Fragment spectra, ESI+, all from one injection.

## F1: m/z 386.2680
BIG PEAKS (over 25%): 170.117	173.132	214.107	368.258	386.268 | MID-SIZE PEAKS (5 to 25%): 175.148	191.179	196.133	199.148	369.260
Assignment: C24H36NO3+; most likely C24H35NO3 as [M+H]+. No structure assigned. (p = 0.92). RT 9.5 min.
Assigned peaks: 170.117 = C9H16NO2+; 173.132 = C13H17+; 175.148 = C13H19+; 191.179 = C14H23+; 196.133 = C11H18NO2+; 199.148 = C15H19+; 368.258 = C24H34NO2+ (H2O lost); 386.268 = precursor

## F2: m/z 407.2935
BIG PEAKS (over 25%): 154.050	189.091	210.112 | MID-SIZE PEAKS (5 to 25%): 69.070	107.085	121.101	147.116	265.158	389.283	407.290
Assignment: C28H39O2+; most likely C28H38O2 as [M+H]+. No structure assigned. A better scan would help confirm this. (p = 0.74). RT 9.5 min.
Assigned peaks: 69.070 = C5H9+; 107.085 = C8H11+; 121.101 = C9H13+; 147.116 = C11H15+; 189.091 = C12H13O2+; 265.158 = C19H21O+; 389.283 = C28H37O+ (H2O lost); 407.290 = precursor

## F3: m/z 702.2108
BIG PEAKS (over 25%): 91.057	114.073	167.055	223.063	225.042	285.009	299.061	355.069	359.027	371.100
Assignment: Reads as siloxane background ion. (p = 0.95). RT 9.6 min.

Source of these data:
Sample origin: Alternaria
Acquired on: Q Exactive
Sample: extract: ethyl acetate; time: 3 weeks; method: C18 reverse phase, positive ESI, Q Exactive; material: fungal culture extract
Data set: Chemical and Genetic Fungal Diversity
Tags: LCMS, ALTERNARIA
